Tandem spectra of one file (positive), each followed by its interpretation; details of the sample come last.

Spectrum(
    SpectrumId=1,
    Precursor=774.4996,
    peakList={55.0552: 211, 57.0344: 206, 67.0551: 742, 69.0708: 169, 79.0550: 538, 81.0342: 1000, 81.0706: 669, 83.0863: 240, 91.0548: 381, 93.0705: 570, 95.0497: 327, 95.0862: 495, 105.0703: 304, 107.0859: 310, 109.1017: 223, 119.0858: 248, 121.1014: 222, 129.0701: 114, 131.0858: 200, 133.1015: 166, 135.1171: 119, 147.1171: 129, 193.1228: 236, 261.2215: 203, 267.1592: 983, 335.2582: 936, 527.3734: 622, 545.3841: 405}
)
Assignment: Small ions: 147.1171 C11H15+, 135.1171 C10H15+, 133.1015 C10H13+, 131.0858 C10H11+, 129.0701 C10H9+, 121.1014 C9H13+, 119.0858 C9H11+, 109.1017 C8H13+, 107.0859 C8H11+, 105.0703 C8H9+, 95.0862 C7H11+, 95.0497 C6H7O+, 93.0705 C7H9+, 91.0548 C7H7+. Commonly read as 91.0548 (benzyl or tropylium), though other structures fit. No formula scored well. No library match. CE 27.5.

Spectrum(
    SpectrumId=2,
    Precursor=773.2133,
    peakList={71.0499: (67, "C4H7O+"), 85.0291: (116, "C4H5O2+"), 303.0499: (1000, "C15H11O7+"), 465.1030: (221, "C21H21O12+")}
)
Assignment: Likely formula C33H40O21 ([M+H]+, ion C33H41O21+). Likely class: Flavonoids. CE 27.5.
Structure candidates for C33H40O21 [M+H]+, most likely first: CC1OC(OC2C(Oc3c(-c4ccc(O)c(O)c4)oc4cc(OC5OC(CO)C(O)C(O)C5O)cc(O)c4c3=O)OC(CO)C(O)C2O)C(O)C(O)C1O, p=8%; CC1OC(OCC2OC(Oc3c(-c4ccc(O)cc4)oc4cc(O)c(OC5OC(CO)C(O)C(O)C5O)c(O)c4c3=O)C(O)C(O)C2O)C(O)C(O)C1O, p=4%; CC1OC(OCC2OC(Oc3cc(O)c4c(=O)c(OC5OC(CO)C(O)C(O)C5O)c(-c5ccc(O)c(O)c5)oc4c3)C(O)C(O)C2O)C(O)C(O)C1O, p=3%; not listed, p=85%

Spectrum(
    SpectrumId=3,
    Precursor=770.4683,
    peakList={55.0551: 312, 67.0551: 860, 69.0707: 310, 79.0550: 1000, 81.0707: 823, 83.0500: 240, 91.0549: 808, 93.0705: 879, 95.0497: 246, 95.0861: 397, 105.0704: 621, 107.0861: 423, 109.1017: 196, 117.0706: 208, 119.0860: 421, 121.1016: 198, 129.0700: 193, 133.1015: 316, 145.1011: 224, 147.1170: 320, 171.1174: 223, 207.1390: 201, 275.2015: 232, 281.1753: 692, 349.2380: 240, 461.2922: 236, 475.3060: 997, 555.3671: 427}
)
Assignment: Small ions: 171.1174 C13H15+, 147.1170 C11H15+, 133.1015 C10H13+, 129.0700 C10H9+, 121.1016 C9H13+, 119.0860 C9H11+, 117.0706 C9H9+, 109.1017 C8H13+, 107.0861 C8H11+, 105.0704 C8H9+, 95.0861 C7H11+, 95.0497 C6H7O+, 93.0705 C7H9+, 91.0549 C7H7+. Commonly read as 91.0549 (benzyl or tropylium), though other structures fit. No formula scored well. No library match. CE 27.5.

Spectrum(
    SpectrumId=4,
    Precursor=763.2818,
    peakList={120.0811: (270, "C8H10N+"), 122.0604: (172, "C7H8NO+"), 136.0759: (189, "C8H10NO+"), 146.0604: (105, "C9H8NO+"), 148.0757: (424, "C9H10NO+"), 172.0394: (310, "C10H6NO2+"), 190.0500: (261, "C10H8NO3+"), 204.0657: (524, "C11H10NO3+"), 243.1131: (246, "C14H15N2O2+"), 279.1130: (216, "C17H15N2O2+"), 285.1235: (245, "C16H17N2O3+"), 287.1032: (140, "C15H15N2O4+"), 303.1339: (407, "C16H19N2O4+"), 307.1079: (143, "C18H15N2O3+"), 339.1327: (175, "C16H21NO7+•"), 386.1509: (126, "C23H20N3O3+"), 404.1608: (115, "C23H22N3O4+"), 411.1183: 275, 414.1450: (155, "C24H20N3O4+"), 415.1531: (212, "C24H21N3O4+•"), 432.1548: (201, "C21H24N2O8+•"), 443.1440: (113, "C19H25NO11+•"), 462.1660: (104, "C25H24N3O6+"), 474.1660: (335, "C26H24N3O6+"), 609.2333: 201, 627.2462: 205, 669.2551: (229, "C35H41O13+"), 713.2454: (1000, "C37H37N4O11+")}
)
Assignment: [M+H]+ of C38H42N4O13; best candidate, uncertain: COC(=O)C1C(=O)c2c([nH]c(Cc3[nH]c(C=O)c(C)c3CCOC(=O)CC(=O)O)c2C)C1c1[nH]c(C=C2NC(=O)C(C(O)CO)=C2C)c(C)c1CCC(=O)O. Likely class: Tetrapyrroles and derivatives. CE 27.5.
Structure candidates for C38H42N4O13 [M+H]+, most likely first: COC(=O)C1C(=O)c2c([nH]c(Cc3[nH]c(C=O)c(C)c3CCOC(=O)CC(=O)O)c2C)C1c1[nH]c(C=C2NC(=O)C(C(O)CO)=C2C)c(C)c1CCC(=O)O, p=66%; not listed, p=34%

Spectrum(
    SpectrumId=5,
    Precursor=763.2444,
    peakList={57.0344: (52, "C3H5O+"), 69.0344: (268, "C4H5O+"), 81.0342: (163, "C5H5O+"), 85.0291: (406, "C4H5O2+"), 87.0083: (51, "C3H3O3+"), 91.0549: (52, "C7H7+"), 97.0290: (199, "C5H5O2+"), 99.0446: (59, "C5H7O2+"), 109.0289: (153, "C6H5O2+"), 127.0392: (248, "C6H7O3+"), 138.0313: 70, 145.0496: (83, "C6H9O4+"), 147.0441: (83, "C9H7O2+"), 153.0548: (955, "C8H9O3+"), 159.0291: (65, "C6H7O5+"), 173.0598: (121, "C11H9O2+"), 187.0756: (624, "C12H11O2+"), 188.0831: (141, "C12H12O2+•"), 199.0754: (66, "C13H11O2+"), 201.0912: (642, "C13H13O2+"), 213.0912: (182, "C14H13O2+"), 229.0855: 51, 231.0499: (61, "C9H11O7+"), 353.1384: (1000, "C21H21O5+"), 367.1539: 69, 395.1489: (68, "C23H23O6+"), 601.1923: (124, "C30H33O13+"), 763.2438: (210, "precursor")}
)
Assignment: Ion formula probably C36H43O18+. CE 27.5.

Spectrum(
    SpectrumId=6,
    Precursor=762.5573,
    peakList={57.0708: (534, "C4H9+"), 59.0500: (130, "C3H7O+"), 71.0863: (468, "C5H11+"), 73.0656: (50, "C4H9O+"), 85.1019: (422, "C6H13+"), 87.0447: (180, "C4H7O2+"), 89.0604: (1000, "C4H9O2+"), 99.1174: (48, "C7H15+"), 103.0758: (55, "C5H11O2+"), 117.0913: (51, "C6H13O2+"), 131.0704: (58, "C6H11O3+"), 133.0861: (696, "C6H13O3+"), 175.0964: (44, "C8H15O4+"), 177.1124: (244, "C8H17O4+"), 199.2059: (51, "C13H27O+"), 221.1384: (55, "C10H21O5+"), 547.3295: 51}
)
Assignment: Likely formula C37H76O14 ([M+NH4]+, ion C37H80NO14+). Likely class: Organooxygen compounds. CE 27.5.
Structure candidates for C37H76O14 [M+NH4]+, most likely first: CCCCCCCCCCCOCCOCCOCCOCCOCCOCCOCCOCCOCCOCCOCCOCCOCCO, p=46%; not listed, p=54%

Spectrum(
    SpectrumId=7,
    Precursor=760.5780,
    peakList={57.0708: (1000, "C4H9+"), 59.0500: (320, "C3H7O+"), 71.0863: (691, "C5H11+"), 85.1019: (598, "C6H13+"), 87.0446: (84, "C4H7O2+"), 89.0604: (489, "C4H9O2+"), 99.1173: (102, "C7H15+"), 113.1328: (41, "C8H17+"), 117.0915: (114, "C6H13O2+"), 133.0861: (370, "C6H13O3+"), 155.1796: (80, "C11H23+"), 177.1122: (126, "C8H17O4+"), 213.2215: (162, "C14H29O+"), 271.2637: (175, "C17H35O2+"), 415.2538: (58, "C18H39O10+")}
)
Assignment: Likely formula C38H78O13 ([M+NH4]+, ion C38H82NO13+). CE 27.5.
Structure candidates for C38H78O13 [M+NH4]+, most likely first: CCCCCCCCCCOCC(C)OCC(C)OCC(C)OCC(C)OCCOCCOCCOCCOCCOCCOCCOCCO (in silico), p=21%; not listed, p=79%

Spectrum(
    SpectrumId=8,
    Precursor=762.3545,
    peakList={69.0343: (294, "C4H5O+"), 81.0343: (330, "C5H5O+"), 81.0707: (333, "C6H9+"), 85.0291: (735, "C4H5O2+"), 87.0083: (293, "C3H3O3+"), 93.0705: (196, "C7H9+"), 95.0861: (360, "C7H11+"), 97.0290: (467, "C5H5O2+"), 105.0188: (319, "C3H5O4+"), 105.0704: (389, "C8H9+"), 107.0860: (294, "C8H11+"), 109.0289: (446, "C6H5O2+"), 109.1016: (265, "C8H13+"), 119.0859: (327, "C9H11+"), 121.1015: (336, "C9H13+"), 125.0600: (193, "C7H9O2+"), 127.0393: (621, "C6H7O3+"), 133.1013: (214, "C10H13+"), 145.0495: (217, "C6H9O4+"), 145.1013: (248, "C11H13+"), 147.1170: (208, "C11H15+"), 243.2109: (290, "C18H27+"), 271.2058: (335, "C19H27O+"), 289.2163: (452, "C19H29O2+"), 317.2113: (1000, "C20H29O3+"), 335.2219: (304, "C20H31O4+"), 547.2540: 407, 565.2646: (556, "C29H41O11+")}
)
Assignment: Ion formula probably C35H56NO17+. CE 27.5.

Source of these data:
Study organism: Pterocarpus macrocarpus
MS platform: Q Exactive
Title: Reference metabolome of Pterocarpus macrocarpus, several tissues, redundant spectra removed
